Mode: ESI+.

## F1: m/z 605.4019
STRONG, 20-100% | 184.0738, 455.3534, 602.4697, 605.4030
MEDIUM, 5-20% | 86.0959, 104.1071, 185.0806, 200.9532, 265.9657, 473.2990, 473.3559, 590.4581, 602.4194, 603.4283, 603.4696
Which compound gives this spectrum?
By mass alone: 104.1071 C5H14NO+, 86.0959 C5H12N+. No confident formula. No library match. RT 9.3 min.

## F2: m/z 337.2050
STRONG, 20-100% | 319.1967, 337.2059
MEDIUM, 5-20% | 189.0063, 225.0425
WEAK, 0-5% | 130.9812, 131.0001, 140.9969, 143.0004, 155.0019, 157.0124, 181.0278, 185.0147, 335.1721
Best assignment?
Best ion formula, uncertain: C19H30ClN2O+. This scan alone may not settle the call. RT 8.0 min.

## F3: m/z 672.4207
STRONG, 20-100% | 184.0732, 311.2959 [C20H39O2+], 312.2975, 489.3571, 504.2670, 613.3475 [C30H55NaO9P+ (C3H9N lost)], 628.2522, 672.4206
MEDIUM, 5-20% | 146.9810 [C3HNO6+•], 341.2383, 359.2475, 424.3156, 467.3765, 490.3575, 505.2747, 506.2798, 522.2789, 614.3496, 629.2521, 630.2520, 646.2571, 647.2652
What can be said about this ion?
Best ion formula, uncertain: C33H64NNaO9P+. RT 7.4 min.

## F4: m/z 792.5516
STRONG, 20-100% | 184.0742 [C5H15NO4P+], 611.4641 [C32H68O8P+], 651.5359 [C43H71O4+], 652.5419, 735.4609
MEDIUM, 5-20% | 164.0086, 267.2675, 341.3035, 385.2805, 540.4782 [C36H62NO2+], 605.5496 [C39H73O4+], 612.4604 [C31H67NO8P+], 649.5261, 653.5464, 664.4691 [C38H67NO6P+], 723.5385, 724.5494, 736.4514, 790.5328, 790.8484
WEAK, 0-5% | 143.0871, 792.5604 [C45H79NO8P+ (precursor)]
Which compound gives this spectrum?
Best ion formula, uncertain: C45H79NO8P+. RT 9.3 min.

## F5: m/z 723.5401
STRONG, 20-100% | 146.9823 [C2H5NaO4P+], 184.0739, 540.4756 [C34H63NNaO2+], 541.4786, 664.4685 [C36H68NNaO6P+ (C3H9N lost)], 665.4766, 723.5392 [C39H77N2NaO6P+ (precursor)]
MEDIUM, 5-20% | 86.0960 [C5H12N+], 164.0092 [C2H8NNaO4P+], 279.2730, 337.2724 [C19H38NaO3+], 359.2624, 361.2772, 542.4820, 545.4614, 585.4952, 585.5211, 665.4091, 666.4711, 679.4630, 698.4630, 720.4656
What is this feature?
C39H77N2NaO6P+; most likely C39H77N2O6P as [M+Na]+. No structure assigned. This scan alone may not settle the call. RT 9.3 min.

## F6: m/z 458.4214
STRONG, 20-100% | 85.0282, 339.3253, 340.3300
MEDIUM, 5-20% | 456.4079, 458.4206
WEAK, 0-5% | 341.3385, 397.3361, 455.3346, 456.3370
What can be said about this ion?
Ranked ion formulas (unconfirmed): C27H56NO4+ (score 0.77, explains 60%). Under C27H56NO4+: assigned ions: 339.3253 C22H43O2+, 85.0282 C4H5O2+. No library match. RT 8.3 min.

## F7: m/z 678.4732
STRONG, 20-100% | 184.0740 [C5H15NO4P+], 678.4799 [C35H69NO9P+ (precursor)]
MEDIUM, 5-20% | 185.0773
Identity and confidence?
C35H69NO9P+; most likely C35H68NO9P as [M+H]+. No structure assigned. Class: Glycerophospholipids. RT 7.8 min.

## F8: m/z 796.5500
STRONG, 20-100% | 184.0736, 794.5391
MEDIUM, 5-20% | 185.0764, 613.4822, 614.4871, 737.4737 [C39H71NaO9P+ (C3H9N lost)], 738.4743, 780.5505, 795.0395, 796.5468 [C42H80NNaO9P+ (precursor)]
WEAK, 0-5% | 125.0017, 146.9814, 573.4916, 611.4657, 615.4878, 652.5405, 657.5068, 735.4562, 781.5535, 782.5623
What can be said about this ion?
Best ion formula, uncertain: C42H80NNaO9P+. RT 9.0 min.

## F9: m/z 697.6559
STRONG, 20-100% | 360.3235 [C22H43NNaO+], 361.3269
MEDIUM, 5-20% | 226.9473, 337.2706, 514.4591 [C32H61NNaO2+], 638.4460
WEAK, 0-5% | 129.0538, 146.9808, 158.9624, 184.0754, 266.2838, 639.4548, 694.1256, 694.4657, 695.4359, 695.4758, 695.7705
Annotation?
Best ion formula, uncertain: C44H86N2NaO2+. This scan alone may not settle the call. RT 9.2 min.

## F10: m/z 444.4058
STRONG, 20-100% | 311.2951 [C20H39O2+], 312.2993
MEDIUM, 5-20% | 444.4047 [C26H54NO4+ (precursor)]
WEAK, 0-5% | 313.3018, 325.3119
Best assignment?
Best ion formula, uncertain: C26H54NO4+. RT 7.9 min.
Candidates for C26H54NO4 [M]+, with the chance of each: CCCCCCCCCCCCCCCCCC(=O)OCC[N+](C)(C)CCOCCO (in silico), p=0.11 | not listed, p=0.89

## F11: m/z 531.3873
STRONG, 20-100% | 311.2953 [C20H39O2+], 531.3868 [C27H56NaO8+ (precursor)]
MEDIUM, 5-20% | 312.2978
WEAK, 0-5% | 102.0920, 222.0407, 408.3442
Annotation?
C27H56NaO8+; most likely C27H56O8 as [M+Na]+. No structure assigned. This ion alone may not settle the call. RT 7.5 min.

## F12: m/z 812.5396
STRONG, 20-100% | 184.0738, 629.4757, 753.4649, 812.5430 [C42H80NNaO10P+ (precursor)]
MEDIUM, 5-20% | 86.0974 [C5H12N+], 185.0754, 627.4592, 630.4775, 751.4529, 754.4706, 810.5234
WEAK, 0-5% | 124.9995, 146.9825, 628.4657, 631.4894, 752.4678, 755.4835
Which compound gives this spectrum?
Best ion formula, uncertain: C42H80NNaO10P+. RT 8.5 min.

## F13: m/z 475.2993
STRONG, 20-100% | 251.0476 [C12H12O4P+], 307.1099 [C16H20O4P+], 308.1154, 363.1734 [C20H28O4P+]
MEDIUM, 5-20% | 252.0497, 311.2943, 329.1967, 364.1749, 419.2394
WEAK, 0-5% | 147.1180 [C11H15+], 253.0504, 311.1872, 312.2993, 325.1245, 420.2442, 472.3954
Identity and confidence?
C28H44O4P+; most likely C28H43O4P as [M+H]+. No structure assigned. RT 7.8 min.
Candidates for C28H43O4P [M+H]+, with the chance of each: bis(2,4-ditert-butylphenyl) hydrogen phosphate, CC(C)(C)c1ccc(OP(=O)(O)Oc2ccc(C(C)(C)C)cc2C(C)(C)C)c(C(C)(C)C)c1, p=0.30 | bis(2,6-ditert-butylphenyl) hydrogen phosphate, CC(C)(C)c1cccc(C(C)(C)C)c1OP(=O)(O)Oc1c(C(C)(C)C)cccc1C(C)(C)C, p=0.07 | CC(C)(C)CC(C)(C)c1ccc(OP(=O)(O)Oc2ccc(C(C)(C)CC(C)(C)C)cc2)cc1, p=0.04 | bis(3,5-ditert-butylphenyl) hydrogen phosphate, CC(C)(C)c1cc(OP(=O)(O)Oc2cc(C(C)(C)C)cc(C(C)(C)C)c2)cc(C(C)(C)C)c1, p=0.03 | not listed, p=0.56

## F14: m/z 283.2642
STRONG, 20-100% | 81.0704 [C6H9+], 83.0849 [C6H11+], 85.1033, 93.0742, 95.0844, 97.0654 [C6H9O+], 102.0912, 107.0846, 111.0815 [C7H11O+], 111.1180 [C8H15+], 135.1180 [C10H15+], 139.1126 [C9H15O+], 153.1302
What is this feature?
Ion formula C18H35O2+; adduct and structure open. This scan alone may not settle the call. RT 8.5 min.

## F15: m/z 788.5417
STRONG, 20-100% | 184.0736 [C5H15NO4P+]
MEDIUM, 5-20% | 185.0783, 788.5421 [C42H79NO10P+ (precursor)]
WEAK, 0-5% | 184.0268, 605.5463, 786.5046
Best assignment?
Likely the lipid PS 36:2 (C42H78NO10P, [M+H]+). RT 8.8 min.

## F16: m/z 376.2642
STRONG, 20-100% | 117.0702 [C9H9+], 119.0860 [C9H11+], 145.1022 [C11H13+], 159.1175 [C12H15+]
MEDIUM, 5-20% | 86.0600 [C4H8NO+], 129.0698 [C10H9+], 131.0844, 143.0865 [C11H11+], 146.1060, 157.1025 [C12H13+], 160.1192, 171.1161, 185.1335 [C14H17+], 249.1654 [C19H21+], 308.9092, 311.2946, 376.2621 [C26H34NO+ (precursor)]
WEAK, 0-5% | 91.0538, 229.0766, 256.8954, 283.2592, 309.1737
Which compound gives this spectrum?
C26H34NO+; most likely C26H33NO as [M+H]+. No structure assigned. RT 7.5 min.

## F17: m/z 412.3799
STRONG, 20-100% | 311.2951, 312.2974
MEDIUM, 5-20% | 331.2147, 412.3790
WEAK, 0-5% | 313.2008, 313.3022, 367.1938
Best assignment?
Ranked ion formulas (unconfirmed): C25H50NO3+ (score 0.19, explains 35%). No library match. RT 7.9 min.

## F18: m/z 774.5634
STRONG, 20-100% | 184.0738 [C5H15NO4P+]
MEDIUM, 5-20% | 185.0763, 756.5552 [C42H79NO8P+ (H2O lost)], 772.5240, 773.0289
WEAK, 0-5% | 124.9999, 757.5552
Best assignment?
C42H81NO9P+; most likely C42H80NO9P as [M+H]+. No structure assigned. This scan alone may not settle the call. RT 9.1 min.

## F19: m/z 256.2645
STRONG, 20-100% | 256.2645 [C16H34NO+ (precursor)]
MEDIUM, 5-20% | 88.0760 [C4H10NO+], 102.0907 [C5H12NO+]
WEAK, 0-5% | 84.9611, 116.1064 [C6H14NO+], 230.9296, 234.9417, 248.9397
Identity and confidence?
C16H34NO+; most likely C16H33NO as [M+H]+. No structure assigned. This scan alone may not settle the call. RT 7.7 min.
Candidates for C16H33NO [M+H]+, with the chance of each: Palmitamide, CCCCCCCCCCCCCCCC(N)=O, p=0.26 | N-tetradecylacetamide, CCCCCCCCCCCCCCNC(C)=O, p=0.03 | not listed, p=0.71

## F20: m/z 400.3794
STRONG, 20-100% | 311.2945 [C20H39O2+ (C4H11NO lost)], 312.2981
MEDIUM, 5-20% | 398.2490, 400.3766 [C24H50NO3+ (precursor)]
WEAK, 0-5% | 154.9417, 184.0738, 283.2662, 313.3055
What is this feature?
Ion formula C24H50NO3+; adduct and structure open. This scan alone may not settle the call. RT 7.7 min.
Candidates for C24H50NO3 [M]+, with the chance of each: 2-hydroxyethyl-dimethyl-(2-octadecanoyloxyethyl)azanium, CCCCCCCCCCCCCCCCCC(=O)OCC[N+](C)(C)CCO, p=0.29 | not listed, p=0.71

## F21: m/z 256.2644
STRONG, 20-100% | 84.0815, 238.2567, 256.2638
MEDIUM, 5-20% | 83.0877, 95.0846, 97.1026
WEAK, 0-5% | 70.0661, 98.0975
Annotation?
Ion formula C16H34NO+; adduct and structure open. This scan alone may not settle the call. RT 8.7 min.

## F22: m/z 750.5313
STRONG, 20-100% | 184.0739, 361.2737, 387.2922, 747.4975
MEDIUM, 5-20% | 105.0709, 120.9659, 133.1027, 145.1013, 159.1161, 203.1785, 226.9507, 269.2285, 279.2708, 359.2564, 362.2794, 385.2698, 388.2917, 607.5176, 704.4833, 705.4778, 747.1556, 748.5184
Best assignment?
By mass alone: 145.1013 C11H13+, 105.0709 C8H9+. No confident formula. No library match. RT 9.1 min.

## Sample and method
Species: Mus musculus
MS platform: impact
Preparation in this study: Tissue extracts analysed by C18 reversed-phase UHPLC on a Bruker maXis Impact, positive polarity LC-MS/MS.
Material: cervix
Method: C18 RP-UHPLC positive maXis Impact
Keywords: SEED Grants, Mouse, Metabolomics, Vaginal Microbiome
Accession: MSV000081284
